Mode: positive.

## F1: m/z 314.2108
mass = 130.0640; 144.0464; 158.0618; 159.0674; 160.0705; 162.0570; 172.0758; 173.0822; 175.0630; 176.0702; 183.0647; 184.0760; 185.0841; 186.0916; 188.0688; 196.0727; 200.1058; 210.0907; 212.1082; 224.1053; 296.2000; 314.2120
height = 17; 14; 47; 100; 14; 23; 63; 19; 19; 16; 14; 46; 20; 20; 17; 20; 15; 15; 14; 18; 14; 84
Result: Precursor loses H2O to 296.2000. RT = 5.9 min

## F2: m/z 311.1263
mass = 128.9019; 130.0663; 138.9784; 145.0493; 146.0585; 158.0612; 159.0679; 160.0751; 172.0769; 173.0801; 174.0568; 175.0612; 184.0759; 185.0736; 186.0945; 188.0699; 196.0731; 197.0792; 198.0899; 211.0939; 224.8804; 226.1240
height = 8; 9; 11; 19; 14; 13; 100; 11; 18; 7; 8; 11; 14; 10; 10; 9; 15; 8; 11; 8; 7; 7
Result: No confident match or formula. RT = 5.9 min

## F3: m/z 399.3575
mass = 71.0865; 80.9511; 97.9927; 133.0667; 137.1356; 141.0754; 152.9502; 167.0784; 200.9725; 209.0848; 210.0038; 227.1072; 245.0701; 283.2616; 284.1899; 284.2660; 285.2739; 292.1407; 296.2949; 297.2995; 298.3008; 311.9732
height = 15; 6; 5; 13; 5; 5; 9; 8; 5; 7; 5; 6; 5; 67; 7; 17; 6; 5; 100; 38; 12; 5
annotation = -; -; -; -; -; -; -; -; -; -; -; -; -; C18H35O2+; -; -; -; -; C19H38NO+; -; -; -
Result: Likely formula C23H46N2O3 ([M+H]+, ion C23H47N2O3+). Likely class: Carboxylic acids and derivatives. Confidence 0.90. RT = 6.0 min.
Chance of each structure for C23H46N2O3 [M+H]+: pendecamaine, CCCCCCCCCCCCCCCC(=O)NCCC[N+](C)(C)CC(=O)[O-]: 47% | other: 53%

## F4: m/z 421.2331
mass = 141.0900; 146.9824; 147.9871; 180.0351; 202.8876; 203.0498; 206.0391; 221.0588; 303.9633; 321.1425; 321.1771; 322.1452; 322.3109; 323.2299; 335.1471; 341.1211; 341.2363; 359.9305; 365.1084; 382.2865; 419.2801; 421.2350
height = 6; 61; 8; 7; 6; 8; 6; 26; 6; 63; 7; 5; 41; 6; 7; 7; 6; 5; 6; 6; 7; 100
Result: [M+Na]+ of C18H39O7P; best candidate, uncertain: Tri(butoxyethyl)phosphate, CCCCOCCOP(=O)(OCCOCCCC)OCCOCCCC. RT = 6.1 min

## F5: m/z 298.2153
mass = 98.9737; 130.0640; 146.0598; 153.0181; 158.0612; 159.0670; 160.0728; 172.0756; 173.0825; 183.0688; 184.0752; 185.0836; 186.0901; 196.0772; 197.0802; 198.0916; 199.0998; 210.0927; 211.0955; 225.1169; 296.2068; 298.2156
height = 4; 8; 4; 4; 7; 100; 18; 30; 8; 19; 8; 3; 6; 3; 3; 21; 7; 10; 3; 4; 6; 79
annotation = -; -; -; -; -; C10H9NO+•; -; C11H10NO+; -; -; C12H10NO+; -; C12H12NO+; -; -; C13H12NO+; -; -; -; -; -; precursor
Result: [M+H]+ of C20H27NO; a weak lead is CCCCCCCCC=CCc1cc(=O)c2ccccc2[nH]1 or something close to it. Likely class: Quinolines and derivatives. Confidence 0.64. RT = 6.2 min.
Chance of each structure for C20H27NO [M+H]+: CCCCCCCCC=CCc1cc(=O)c2ccccc2[nH]1: 50% | 2-[(E)-dec-1-enyl]-1-methylquinolin-4-one, CCCCCCCCC=Cc1cc(=O)c2ccccc2n1C: 6% | 2-octyl-1-prop-1-enylquinolin-4-one, CC=Cn1c(CCCCCCCC)cc(=O)c2ccccc21: 4% | other: 40%

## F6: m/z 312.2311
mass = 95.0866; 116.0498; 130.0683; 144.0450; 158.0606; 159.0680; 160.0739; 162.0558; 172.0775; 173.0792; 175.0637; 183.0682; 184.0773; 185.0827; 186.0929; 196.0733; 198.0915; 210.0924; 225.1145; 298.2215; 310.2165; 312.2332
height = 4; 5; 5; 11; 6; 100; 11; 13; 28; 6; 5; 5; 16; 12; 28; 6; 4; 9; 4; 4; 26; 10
annotation = -; C8H6N+; -; C9H6NO+; C10H8NO+; C10H9NO+•; -; -; -; -; -; -; -; C12H11NO+•; -; -; C13H12NO+; -; -; -; -; precursor
Result: Likely formula C21H29NO ([M+H]+, ion C21H30NO+). Likely class: Quinolines and derivatives. Confidence 0.89. RT = 6.4 min.
Chance of each structure for C21H29NO [M+H]+: CCCCCCCCC=CCCc1cc(=O)c2ccccc2[nH]1 (in silico): 8% | 2-(3'-(2'-hexylcyclopropyl)propyl)-4-hydroxyquinoline, CCCCCCC1CC1CCCc1cc(=O)c2ccccc2[nH]1: 7% | other: 85%

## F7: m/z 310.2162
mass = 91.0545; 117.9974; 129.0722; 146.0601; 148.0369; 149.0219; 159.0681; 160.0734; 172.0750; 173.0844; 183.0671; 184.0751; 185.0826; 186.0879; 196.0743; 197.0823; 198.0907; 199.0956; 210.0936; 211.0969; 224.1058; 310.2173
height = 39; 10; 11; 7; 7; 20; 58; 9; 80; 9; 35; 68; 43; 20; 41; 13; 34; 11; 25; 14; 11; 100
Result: Tentative formulas, best first: C21H28NO+ 0.86. Top candidate: [M+H]+ of C21H27NO. Under C21H28NO+: assigned ions: 224.1058 C15H14NO+, 198.0907 C13H12NO+, 196.0743 C13H10NO+, 184.0751 C12H10NO+, 172.0750 C11H10NO+, 146.0601 C9H8NO+, 91.0545 C7H7+. RT = 6.4 min

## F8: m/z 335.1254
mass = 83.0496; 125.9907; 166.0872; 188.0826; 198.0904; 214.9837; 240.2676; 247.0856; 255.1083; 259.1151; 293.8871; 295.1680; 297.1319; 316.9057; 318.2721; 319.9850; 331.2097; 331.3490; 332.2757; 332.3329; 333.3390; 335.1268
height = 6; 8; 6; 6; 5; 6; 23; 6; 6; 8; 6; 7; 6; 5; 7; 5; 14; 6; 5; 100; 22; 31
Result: Small ions: 83.0496 C5H7O+. RT = 6.4 min

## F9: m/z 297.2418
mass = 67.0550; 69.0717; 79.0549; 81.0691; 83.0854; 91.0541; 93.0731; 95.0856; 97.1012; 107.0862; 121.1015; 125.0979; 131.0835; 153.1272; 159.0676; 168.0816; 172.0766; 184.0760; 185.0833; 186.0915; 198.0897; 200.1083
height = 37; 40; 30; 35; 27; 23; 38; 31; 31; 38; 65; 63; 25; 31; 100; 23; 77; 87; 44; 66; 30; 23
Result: Small ions: 121.1015 C9H13+, 107.0862 C8H11+, 97.1012 C7H13+, 95.0856 C7H11+, 91.0541 C7H7+, 83.0854 C6H11+, 81.0691 C6H9+, 79.0549 C6H7+, 67.0550 C5H7+. Commonly read as 91.0541 (benzyl or tropylium), though other structures fit. RT = 6.6 min

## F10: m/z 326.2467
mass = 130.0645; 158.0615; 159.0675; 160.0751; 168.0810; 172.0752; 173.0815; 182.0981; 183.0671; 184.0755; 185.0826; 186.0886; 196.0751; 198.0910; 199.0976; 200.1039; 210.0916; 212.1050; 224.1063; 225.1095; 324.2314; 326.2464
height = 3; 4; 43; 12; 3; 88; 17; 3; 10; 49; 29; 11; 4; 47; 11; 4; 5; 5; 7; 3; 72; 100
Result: Tentative formulas, best first: C22H32NO+ 0.75. Top candidate: [M+H]+ of C22H31NO. Under C22H32NO+: main product ions: 198.0910 C13H12NO+, 184.0755 C12H10NO+, 172.0752 C11H10NO+, 160.0751 C10H10NO+. RT = 6.7 min

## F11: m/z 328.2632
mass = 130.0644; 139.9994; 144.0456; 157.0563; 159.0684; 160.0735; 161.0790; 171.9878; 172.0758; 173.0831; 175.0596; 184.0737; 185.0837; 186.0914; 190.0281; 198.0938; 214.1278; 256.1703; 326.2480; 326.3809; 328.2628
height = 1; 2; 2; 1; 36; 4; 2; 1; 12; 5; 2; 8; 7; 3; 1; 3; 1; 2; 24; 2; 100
annotation = -; -; -; -; C10H9NO+•; -; -; -; C11H10NO+; C11H11NO+•; -; -; -; C12H12NO+; -; -; -; C17H22NO+; -; -; precursor
Result: [M+H]+ of C22H33NO; probably 2-Tridecyl-1H-quinolin-4-one, CCCCCCCCCCCCCc1cc(=O)c2ccccc2[nH]1 or a near isomer. Likely class: Quinolines and derivatives. Confidence 0.72. RT = 7.3 min.
Chance of each structure for C22H33NO [M+H]+: 2-Tridecyl-1H-quinolin-4-one, CCCCCCCCCCCCCc1cc(=O)c2ccccc2[nH]1: 72% | other: 28%

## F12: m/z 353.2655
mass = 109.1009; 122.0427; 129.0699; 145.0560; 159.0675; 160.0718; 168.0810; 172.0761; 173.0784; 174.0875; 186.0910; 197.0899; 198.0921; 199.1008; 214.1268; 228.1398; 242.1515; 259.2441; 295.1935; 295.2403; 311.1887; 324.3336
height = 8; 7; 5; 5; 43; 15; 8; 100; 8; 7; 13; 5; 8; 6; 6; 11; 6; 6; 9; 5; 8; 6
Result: Small ions: 129.0699 C10H9+, 109.1009 C8H13+. RT = 7.5 min

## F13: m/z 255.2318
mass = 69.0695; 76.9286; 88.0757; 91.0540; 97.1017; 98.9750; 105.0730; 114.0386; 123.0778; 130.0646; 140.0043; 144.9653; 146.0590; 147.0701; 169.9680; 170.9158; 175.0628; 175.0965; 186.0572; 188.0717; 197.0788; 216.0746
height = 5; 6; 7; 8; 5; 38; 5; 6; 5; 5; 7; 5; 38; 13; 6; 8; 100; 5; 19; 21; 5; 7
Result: Small ions: 97.1017 C7H13+. RT = 7.5 min

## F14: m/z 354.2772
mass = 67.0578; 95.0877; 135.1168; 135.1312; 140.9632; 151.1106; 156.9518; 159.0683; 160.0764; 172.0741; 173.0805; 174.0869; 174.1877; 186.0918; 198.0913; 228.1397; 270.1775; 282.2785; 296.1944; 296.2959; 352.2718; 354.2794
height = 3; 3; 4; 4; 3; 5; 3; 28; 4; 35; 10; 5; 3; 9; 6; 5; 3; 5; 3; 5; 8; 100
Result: Ion formula probably C24H36NO+. A better scan would help confirm this. RT = 7.5 min

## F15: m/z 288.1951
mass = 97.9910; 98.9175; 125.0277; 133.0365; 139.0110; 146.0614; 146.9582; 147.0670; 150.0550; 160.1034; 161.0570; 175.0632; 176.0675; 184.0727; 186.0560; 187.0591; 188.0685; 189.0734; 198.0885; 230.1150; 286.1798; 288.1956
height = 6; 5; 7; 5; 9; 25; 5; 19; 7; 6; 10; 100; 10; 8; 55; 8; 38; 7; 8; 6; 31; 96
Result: Composition C18H26NO2+; not identified further. A better scan would help confirm this. RT = 7.7 min

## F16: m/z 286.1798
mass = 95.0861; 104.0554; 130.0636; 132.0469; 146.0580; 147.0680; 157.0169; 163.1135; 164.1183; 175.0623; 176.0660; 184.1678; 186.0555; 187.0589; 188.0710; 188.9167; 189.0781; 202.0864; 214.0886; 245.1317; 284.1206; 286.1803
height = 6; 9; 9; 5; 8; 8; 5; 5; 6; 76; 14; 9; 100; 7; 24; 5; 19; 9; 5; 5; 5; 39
annotation = C7H11+; -; -; -; -; -; -; -; -; C10H9NO2+•; -; -; C11H8NO2+; -; C11H10NO2+; -; C11H11NO2+•; C12H12NO2+; -; -; -; precursor
Result: Likely formula C18H23NO2 ([M+H]+, ion C18H24NO2+). Likely class: Quinolines and derivatives. Confidence 0.84. RT = 7.9 min.
Chance of each structure for C18H23NO2 [M+H]+: 1-hydroxy-2-(non-1-en-1-yl)quinolin-4-one, CCCCCCCC=Cc1cc(=O)c2ccccc2n1O: 21% | other: 79%

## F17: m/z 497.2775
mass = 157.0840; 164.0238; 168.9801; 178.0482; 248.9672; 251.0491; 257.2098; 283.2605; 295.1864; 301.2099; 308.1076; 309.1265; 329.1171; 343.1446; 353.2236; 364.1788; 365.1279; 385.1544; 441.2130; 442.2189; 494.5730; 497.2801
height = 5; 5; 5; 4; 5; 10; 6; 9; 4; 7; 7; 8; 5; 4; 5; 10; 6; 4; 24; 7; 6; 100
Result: Composition C28H43NaO4P+; not identified further. Another ion of the same compound would help confirm this. RT = 8.1 min

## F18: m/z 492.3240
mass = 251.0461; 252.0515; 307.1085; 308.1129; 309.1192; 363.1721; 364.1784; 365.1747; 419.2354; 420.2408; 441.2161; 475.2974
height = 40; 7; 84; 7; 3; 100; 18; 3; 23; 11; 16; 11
annotation = C12H12O4P+; -; C16H20O4P+; -; -; C20H28O4P+; -; -; C24H36O4P+; -; -; C28H44O4P+
Result: [M+NH4]+ of C28H43O4P; best candidate, uncertain: bis(2,4-ditert-butylphenyl) hydrogen phosphate, CC(C)(C)c1ccc(OP(=O)(O)Oc2ccc(C(C)(C)C)cc2C(C)(C)C)c(C(C)(C)C)c1. Likely class: Organic phosphoric acids and derivatives. Confidence 0.62. RT = 8.2 min.
Chance of each structure for C28H43O4P [M+NH4]+: bis(2,4-ditert-butylphenyl) hydrogen phosphate, CC(C)(C)c1ccc(OP(=O)(O)Oc2ccc(C(C)(C)C)cc2C(C)(C)C)c(C(C)(C)C)c1: 62% | bis(2,6-ditert-butylphenyl) hydrogen phosphate, CC(C)(C)c1cccc(C(C)(C)C)c1OP(=O)(O)Oc1c(C(C)(C)C)cccc1C(C)(C)C: 4% | bis(3,5-ditert-butylphenyl) hydrogen phosphate, CC(C)(C)c1cc(OP(=O)(O)Oc2cc(C(C)(C)C)cc(C(C)(C)C)c2)cc(C(C)(C)C)c1: 3% | other: 31%

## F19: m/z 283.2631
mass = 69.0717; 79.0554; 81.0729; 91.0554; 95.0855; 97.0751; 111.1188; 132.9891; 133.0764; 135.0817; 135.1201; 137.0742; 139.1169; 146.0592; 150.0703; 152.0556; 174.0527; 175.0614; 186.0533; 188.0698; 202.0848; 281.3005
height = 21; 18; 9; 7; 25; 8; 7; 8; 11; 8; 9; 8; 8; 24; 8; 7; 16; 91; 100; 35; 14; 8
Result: Ion formula probably C18H35O2+. Some main peaks are unassigned, so the spectrum may be mixed. RT = 8.2 min

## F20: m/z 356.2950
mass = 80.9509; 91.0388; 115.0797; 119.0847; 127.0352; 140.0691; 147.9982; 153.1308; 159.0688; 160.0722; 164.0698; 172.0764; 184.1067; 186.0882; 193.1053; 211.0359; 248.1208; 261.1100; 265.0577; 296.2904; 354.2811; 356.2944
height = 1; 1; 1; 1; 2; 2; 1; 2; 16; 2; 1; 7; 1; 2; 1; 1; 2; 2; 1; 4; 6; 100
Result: Ion formula probably C24H38NO+. RT = 8.2 min

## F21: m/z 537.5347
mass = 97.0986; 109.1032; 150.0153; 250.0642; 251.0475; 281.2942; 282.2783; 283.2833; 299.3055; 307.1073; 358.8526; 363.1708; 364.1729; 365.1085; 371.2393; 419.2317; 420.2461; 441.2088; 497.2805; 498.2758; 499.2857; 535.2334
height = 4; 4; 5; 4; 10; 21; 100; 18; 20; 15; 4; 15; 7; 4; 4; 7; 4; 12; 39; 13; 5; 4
annotation = -; -; -; -; -; C18H37N2+; C18H36NO+; -; C18H39N2O+; -; -; -; -; -; -; -; -; -; -; -; -; -
Result: Likely formula C34H68N2O2 ([M+H]+, ion C34H69N2O2+). Likely class: Fatty Acyls. Confidence 0.76. RT = 8.6 min.
Chance of each structure for C34H68N2O2 [M+H]+: N-[2-(hexadecanoylamino)ethyl]hexadecanamide, CCCCCCCCCCCCCCCC(=O)NCCNC(=O)CCCCCCCCCCCCCCC: 31% | 2-hexyl-N-[2-(2-hexyldecanoylamino)ethyl]decanamide, CCCCCCCCC(CCCCCC)C(=O)NCCNC(=O)C(CCCCCC)CCCCCCCC: 5% | other: 64%

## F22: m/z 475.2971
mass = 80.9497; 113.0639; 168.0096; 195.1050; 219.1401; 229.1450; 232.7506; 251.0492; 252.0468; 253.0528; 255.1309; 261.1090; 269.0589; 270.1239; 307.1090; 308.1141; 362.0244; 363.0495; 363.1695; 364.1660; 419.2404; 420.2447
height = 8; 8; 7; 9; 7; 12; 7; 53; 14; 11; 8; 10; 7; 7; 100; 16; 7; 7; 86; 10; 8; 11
annotation = -; -; -; -; -; -; -; -; -; -; -; -; -; -; C16H20O4P+; -; -; -; C20H28O4P+; -; -; -
Result: Likely formula C28H43O4P ([M+H]+, ion C28H44O4P+). A better scan would help confirm this. Confidence 0.74. RT = 8.7 min.
Chance of each structure for C28H43O4P [M+H]+: CC(C)(C)CC(C)(C)c1ccc(OP(=O)(O)Oc2ccc(C(C)(C)CC(C)(C)C)cc2)cc1: 22% | bis(2,4-ditert-butylphenyl) hydrogen phosphate, CC(C)(C)c1ccc(OP(=O)(O)Oc2ccc(C(C)(C)C)cc2C(C)(C)C)c(C(C)(C)C)c1: 5% | bis(4-tert-butylphenyl) 2-ethylhexyl phosphate, CCCCC(CC)COP(=O)(Oc1ccc(C(C)(C)C)cc1)Oc1ccc(C(C)(C)C)cc1: 3% | other: 70%

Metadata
Sample origin: Pseudomonas aeruginosa
Acquired on: maXis
Strain: PA14
Method: Bruker maXis LC-MS/MS
Study: MIMB Feature Based Molecular Networking for Metabolite Annotation Sample Data
Tags: Pseudomonas aeruginosa
